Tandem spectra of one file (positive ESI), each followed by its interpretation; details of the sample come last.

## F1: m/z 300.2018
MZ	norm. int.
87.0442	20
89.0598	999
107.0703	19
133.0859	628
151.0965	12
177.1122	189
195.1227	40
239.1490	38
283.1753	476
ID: Likely Hexaethylene glycol, OCCOCCOCCOCCOCCOCCO (C12H26O7, [M+NH4]+). Class: Organooxygen compounds. RT 2.9 min.
Fragment ions: 283.1753: C12H27O7+ | 195.1227: C8H19O5+ (*OCCOCCOCCOCCO) | 133.0859: C6H13O3+ (*CCOCCOCCO) | 89.0598: C4H9O2+ (*CCOCCO)
Candidates for C12H26O7 [M+NH4]+, with the chance of each: Hexaethylene glycol, OCCOCCOCCOCCOCCOCCO 77% | none of these 23%

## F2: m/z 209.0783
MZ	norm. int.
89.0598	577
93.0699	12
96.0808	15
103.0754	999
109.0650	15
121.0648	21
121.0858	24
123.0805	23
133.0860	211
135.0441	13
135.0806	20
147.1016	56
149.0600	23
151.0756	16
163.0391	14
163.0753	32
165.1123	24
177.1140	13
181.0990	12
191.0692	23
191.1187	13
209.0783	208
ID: Ion formula probably C9H14NaO4+. RT 2.8 min.
Fragment ions: 209.0783: precursor | 133.0860: C6H13O3+ | 103.0754: C5H11O2+ | 89.0598: C4H9O2+

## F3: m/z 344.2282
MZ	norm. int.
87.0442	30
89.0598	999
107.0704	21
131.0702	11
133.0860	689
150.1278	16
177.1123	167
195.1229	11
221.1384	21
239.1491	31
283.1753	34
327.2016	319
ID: Tentatively heptaethylene glycol, OCCOCCOCCOCCOCCOCCOCCO (C14H30O8, [M+NH4]+). Class: Organooxygen compounds. RT 3.1 min.
Fragment ions: 327.2016: C14H31O8+ | 177.1123: C8H17O4+ | 133.0860: C6H13O3+ | 89.0598: C4H9O2+
Candidates for C14H30O8 [M+NH4]+, with the chance of each: heptaethylene glycol, OCCOCCOCCOCCOCCOCCOCCO 56% | none of these 44%

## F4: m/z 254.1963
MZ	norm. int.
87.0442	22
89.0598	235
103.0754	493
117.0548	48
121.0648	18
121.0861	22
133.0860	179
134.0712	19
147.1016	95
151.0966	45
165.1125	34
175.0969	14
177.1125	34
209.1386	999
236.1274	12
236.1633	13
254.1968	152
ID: C11H28NO5+; most likely C11H24O5 as [M+NH4]+. No structure assigned. Class: Organooxygen compounds. RT 2.8 min.
Fragment ions: 254.1968: precursor | 209.1386: C9H21O5+ | 151.0966: C6H15O4+ | 133.0860: C6H13O3+ | 117.0548: C5H9O3+ | 103.0754: C5H11O2+ | 89.0598: C4H9O2+
Candidates for C11H24O5 [M+NH4]+, with the chance of each: 1-[2-[2-(2-ethoxyethoxy)ethoxy]ethoxy]-2-methoxyethane, CCOCCOCCOCCOCCOC 21% | none of these 79%

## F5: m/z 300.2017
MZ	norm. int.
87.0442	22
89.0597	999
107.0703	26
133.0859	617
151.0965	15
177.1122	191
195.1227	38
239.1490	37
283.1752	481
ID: Likely Hexaethylene glycol, OCCOCCOCCOCCOCCOCCO (C12H26O7, [M+NH4]+). Class: Organooxygen compounds. RT 2.8 min.
Fragment ions: 283.1752: C12H27O7+ | 133.0859: C6H13O3+ (*CCOCCOCCO) | 89.0597: C4H9O2+ (*CCOCCO)
Candidates for C12H26O7 [M+NH4]+, with the chance of each: Hexaethylene glycol, OCCOCCOCCOCCOCCOCCO 77% | none of these 23%

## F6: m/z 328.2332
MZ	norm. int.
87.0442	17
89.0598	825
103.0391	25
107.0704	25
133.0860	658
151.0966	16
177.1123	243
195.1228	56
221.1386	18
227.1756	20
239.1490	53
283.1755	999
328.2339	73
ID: Tentatively CCOCCOCCOCCOCCOCCOCCO (C14H30O7, [M+NH4]+). Class: Organooxygen compounds. RT 2.8 min.
Fragment ions: 328.2339: precursor | 283.1755: C12H27O7+ | 239.1490: C10H23O6+ | 195.1228: C8H19O5+ | 177.1123: C8H17O4+ | 133.0860: C6H13O3+ | 89.0598: C4H9O2+
Candidates for C14H30O7 [M+NH4]+, with the chance of each: CCOCCOCCOCCOCCOCCOCCO 63% | none of these 37%

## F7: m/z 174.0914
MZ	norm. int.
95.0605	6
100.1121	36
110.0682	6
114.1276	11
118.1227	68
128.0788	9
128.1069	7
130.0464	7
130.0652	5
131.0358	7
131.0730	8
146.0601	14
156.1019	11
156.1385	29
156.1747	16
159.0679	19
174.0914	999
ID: Ion formula probably C11H12NO+. RT 3.3 min.

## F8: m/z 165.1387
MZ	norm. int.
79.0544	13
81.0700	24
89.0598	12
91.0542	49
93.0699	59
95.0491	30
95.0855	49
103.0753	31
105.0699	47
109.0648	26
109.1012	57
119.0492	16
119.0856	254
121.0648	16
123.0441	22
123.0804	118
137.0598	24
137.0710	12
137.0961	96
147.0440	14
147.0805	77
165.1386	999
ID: By mass alone: 119.0856 C9H11+, 109.1012 C8H13+, 105.0699 C8H9+, 95.0855 C7H11+, 93.0699 C7H9+, 91.0542 C7H7+, 81.0700 C6H9+, 79.0544 C6H7+. Often a marker: 91.0542 (benzyl or tropylium); isomers are possible. RT 3.1 min.

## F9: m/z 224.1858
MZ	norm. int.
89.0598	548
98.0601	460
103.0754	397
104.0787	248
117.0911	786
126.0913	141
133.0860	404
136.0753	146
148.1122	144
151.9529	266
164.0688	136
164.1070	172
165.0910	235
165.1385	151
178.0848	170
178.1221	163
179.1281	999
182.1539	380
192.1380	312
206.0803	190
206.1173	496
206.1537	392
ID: Ion formula probably C10H26NO4+. RT 2.9 min.

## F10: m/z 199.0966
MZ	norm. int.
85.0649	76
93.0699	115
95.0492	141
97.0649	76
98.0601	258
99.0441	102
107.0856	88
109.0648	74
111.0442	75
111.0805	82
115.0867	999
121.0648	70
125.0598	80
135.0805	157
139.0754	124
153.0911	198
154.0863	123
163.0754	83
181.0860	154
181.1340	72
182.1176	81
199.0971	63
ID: C10H15O4+; most likely C10H14O4 as [M+H]+. No structure assigned. Some main peaks are unassigned, so the spectrum may be mixed. RT 3.1 min.

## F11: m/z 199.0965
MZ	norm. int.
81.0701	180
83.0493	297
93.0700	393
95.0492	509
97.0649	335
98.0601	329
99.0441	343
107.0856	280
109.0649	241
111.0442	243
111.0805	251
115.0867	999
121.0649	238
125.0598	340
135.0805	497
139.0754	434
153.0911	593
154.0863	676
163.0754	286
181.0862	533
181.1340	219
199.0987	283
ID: Precursor loses H2O to 181.0862, CH2O2 to 153.0911, C2H4O2 to 139.0754, CH2O2 + H2O to 135.0805. By mass alone: 154.0863 C8H12NO2+, 153.0911 C9H13O2+, 139.0754 C8H11O2+, 135.0805 C9H11O+, 125.0598 C7H9O2+, 121.0649 C8H9O+, 111.0805 C7H11O+, 111.0442 C6H7O2+, 109.0649 C7H9O+, 107.0856 C8H11+, 99.0441 C5H7O2+, 97.0649 C6H9O+, 95.0492 C6H7O+, 93.0700 C7H9+, 83.0493 C5H7O+, 81.0701 C6H9+. RT 3.0 min.

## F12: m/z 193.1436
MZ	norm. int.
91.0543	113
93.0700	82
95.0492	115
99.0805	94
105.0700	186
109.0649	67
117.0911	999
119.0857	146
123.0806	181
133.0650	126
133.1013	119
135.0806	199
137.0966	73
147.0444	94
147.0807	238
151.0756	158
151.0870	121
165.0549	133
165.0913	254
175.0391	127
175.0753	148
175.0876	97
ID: C9H21O4+; most likely C9H20O4 as [M+H]+. No structure assigned. RT 3.4 min.

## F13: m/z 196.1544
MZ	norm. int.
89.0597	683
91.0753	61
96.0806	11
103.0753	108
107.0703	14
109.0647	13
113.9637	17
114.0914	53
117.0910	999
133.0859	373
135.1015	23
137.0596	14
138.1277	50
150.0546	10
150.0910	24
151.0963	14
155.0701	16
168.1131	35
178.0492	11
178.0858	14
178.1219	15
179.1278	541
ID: Likely 2-[2-(2-Ethoxyethoxy)ethoxy]ethanol, CCOCCOCCOCCO (C8H18O4, [M+NH4]+). Class: Organooxygen compounds. RT 2.9 min.
Fragment ions: 179.1278: C8H19O4+ | 133.0859: C6H13O3+ | 117.0910: C6H13O2+ (*CCOCCOCC) | 103.0753: C5H11O2+ (*COCCOCC) | 91.0753: C4H11O2+ | 89.0597: C4H9O2+
Candidates for C8H18O4 [M+NH4]+, with the chance of each: 2-[2-(2-Ethoxyethoxy)ethoxy]ethanol, CCOCCOCCOCCO 74% | none of these 26%

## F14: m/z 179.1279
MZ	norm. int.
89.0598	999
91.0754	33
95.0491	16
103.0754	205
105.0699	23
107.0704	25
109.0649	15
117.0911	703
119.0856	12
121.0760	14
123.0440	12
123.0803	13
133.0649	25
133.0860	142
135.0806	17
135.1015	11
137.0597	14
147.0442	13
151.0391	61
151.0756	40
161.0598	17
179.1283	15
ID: Tentatively 2-[2-(2-Ethoxyethoxy)ethoxy]ethanol, CCOCCOCCOCCO (C8H18O4, [M+H]+). Class: Organooxygen compounds. RT 2.8 min.
Fragment ions: 179.1283: precursor | 133.0860: C6H13O3+ | 117.0911: C6H13O2+ | 103.0754: C5H11O2+ | 89.0598: C4H9O2+
Candidates for C8H18O4 [M+H]+, with the chance of each: 2-[2-(2-Ethoxyethoxy)ethoxy]ethanol, CCOCCOCCOCCO 59% | 2-(2-(2-ethoxyethoxy)ethoxy)ethanol, COCCOCCOCCOC 10% | none of these 31%

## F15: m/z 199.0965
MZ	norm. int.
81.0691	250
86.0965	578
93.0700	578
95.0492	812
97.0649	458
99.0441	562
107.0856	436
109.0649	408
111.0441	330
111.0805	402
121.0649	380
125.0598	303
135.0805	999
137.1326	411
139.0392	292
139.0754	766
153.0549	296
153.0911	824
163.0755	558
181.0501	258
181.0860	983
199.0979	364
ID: Precursor loses H2O to 181.0860, CH2O2 to 153.0911, C2H4O2 to 139.0754, CH2O2 + H2O to 135.0805. By mass alone: 153.0911 C9H13O2+, 153.0549 C8H9O3+, 139.0754 C8H11O2+, 139.0392 C7H7O3+, 135.0805 C9H11O+, 125.0598 C7H9O2+, 121.0649 C8H9O+, 111.0805 C7H11O+, 111.0441 C6H7O2+, 109.0649 C7H9O+, 107.0856 C8H11+, 99.0441 C5H7O2+, 97.0649 C6H9O+, 95.0492 C6H7O+, 93.0700 C7H9+. RT 2.8 min.

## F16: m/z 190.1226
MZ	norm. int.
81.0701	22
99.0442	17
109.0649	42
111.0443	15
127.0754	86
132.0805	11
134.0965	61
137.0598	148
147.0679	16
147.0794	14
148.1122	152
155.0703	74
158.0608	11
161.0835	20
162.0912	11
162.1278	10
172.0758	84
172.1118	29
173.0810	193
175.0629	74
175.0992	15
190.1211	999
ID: Precursor loses H2O to 172.1118, C2H2O to 148.1122. By mass alone: 172.1118 C12H14N+, 162.1278 C11H16N+, 162.0912 C10H12NO+, 148.1122 C10H14N+, 134.0965 C9H12N+, 132.0805 C9H10N+, 109.0649 C7H9O+, 81.0701 C6H9+. RT 2.8 min.

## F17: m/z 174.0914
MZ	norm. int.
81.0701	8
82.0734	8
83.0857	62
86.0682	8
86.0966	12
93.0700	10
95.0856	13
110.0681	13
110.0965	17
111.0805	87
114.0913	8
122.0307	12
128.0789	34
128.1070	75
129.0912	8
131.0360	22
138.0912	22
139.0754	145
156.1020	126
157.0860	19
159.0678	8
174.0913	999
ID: Ion formula probably C11H12NO+. This scan alone may not settle the call. RT 3.1 min.

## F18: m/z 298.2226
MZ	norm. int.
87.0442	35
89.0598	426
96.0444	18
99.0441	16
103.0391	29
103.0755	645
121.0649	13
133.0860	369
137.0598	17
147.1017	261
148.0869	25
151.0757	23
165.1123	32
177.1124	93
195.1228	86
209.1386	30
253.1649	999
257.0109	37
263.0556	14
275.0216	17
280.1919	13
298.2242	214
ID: C13H32NO6+; most likely C13H28O6 as [M+NH4]+. No structure assigned. Class: Organooxygen compounds. RT 3.3 min.
Fragment ions: 298.2242: precursor | 253.1649: C11H25O6+ | 195.1228: C8H19O5+ | 147.1017: C7H15O3+ | 133.0860: C6H13O3+ | 103.0755: C5H11O2+ | 89.0598: C4H9O2+

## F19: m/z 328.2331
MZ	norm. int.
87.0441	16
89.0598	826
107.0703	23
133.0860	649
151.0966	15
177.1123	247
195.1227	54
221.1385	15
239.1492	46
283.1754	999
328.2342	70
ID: Tentatively CCOCCOCCOCCOCCOCCOCCO (C14H30O7, [M+NH4]+). Class: Organooxygen compounds. RT 2.8 min.
Fragment ions: 328.2342: precursor | 283.1754: C12H27O7+ | 239.1492: C10H23O6+ | 195.1227: C8H19O5+ | 177.1123: C8H17O4+ | 133.0860: C6H13O3+ | 89.0598: C4H9O2+
Candidates for C14H30O7 [M+NH4]+, with the chance of each: CCOCCOCCOCCOCCOCCOCCO 63% | none of these 37%

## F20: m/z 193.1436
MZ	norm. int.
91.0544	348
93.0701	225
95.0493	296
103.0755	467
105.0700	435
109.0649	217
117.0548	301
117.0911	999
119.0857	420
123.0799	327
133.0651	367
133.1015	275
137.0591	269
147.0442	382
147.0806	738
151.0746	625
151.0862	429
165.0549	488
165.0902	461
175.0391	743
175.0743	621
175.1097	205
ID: C9H21O4+; most likely C9H20O4 as [M+H]+. No structure assigned. RT 3.2 min.

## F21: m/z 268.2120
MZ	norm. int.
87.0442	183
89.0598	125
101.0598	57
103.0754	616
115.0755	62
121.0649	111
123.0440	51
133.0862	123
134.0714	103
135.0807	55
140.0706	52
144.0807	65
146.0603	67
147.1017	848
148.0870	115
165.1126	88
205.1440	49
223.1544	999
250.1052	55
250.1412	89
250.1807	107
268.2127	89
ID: C12H30NO5+; most likely C12H26O5 as [M+NH4]+. No structure assigned. Class: Organooxygen compounds. This scan alone may not settle the call. RT 3.4 min.
Fragment ions: 268.2127: precursor | 223.1544: C10H23O5+ | 205.1440: C10H21O4+ | 165.1126: C7H17O4+ | 147.1017: C7H15O3+ | 135.0807: C9H11O+ | 133.0862: C6H13O3+ | 121.0649: C8H9O+ | 115.0755: C6H11O2+ | 103.0754: C5H11O2+ | 101.0598: C5H9O2+ | 89.0598: C4H9O2+ | 87.0442: C4H7O2+

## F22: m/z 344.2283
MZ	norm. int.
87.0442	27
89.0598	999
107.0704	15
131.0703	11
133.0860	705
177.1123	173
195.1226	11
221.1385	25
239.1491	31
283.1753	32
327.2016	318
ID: Tentatively heptaethylene glycol, OCCOCCOCCOCCOCCOCCOCCO (C14H30O8, [M+NH4]+). Class: Organooxygen compounds. RT 3.2 min.
Fragment ions: 327.2016: C14H31O8+ | 177.1123: C8H17O4+ | 133.0860: C6H13O3+ | 89.0598: C4H9O2+
Candidates for C14H30O8 [M+NH4]+, with the chance of each: heptaethylene glycol, OCCOCCOCCOCCOCCOCCOCCO 56% | none of these 44%

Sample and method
Source given for the study: environmental samples
Instrument: Q Exactive
Material: aerosol filter extract
Project: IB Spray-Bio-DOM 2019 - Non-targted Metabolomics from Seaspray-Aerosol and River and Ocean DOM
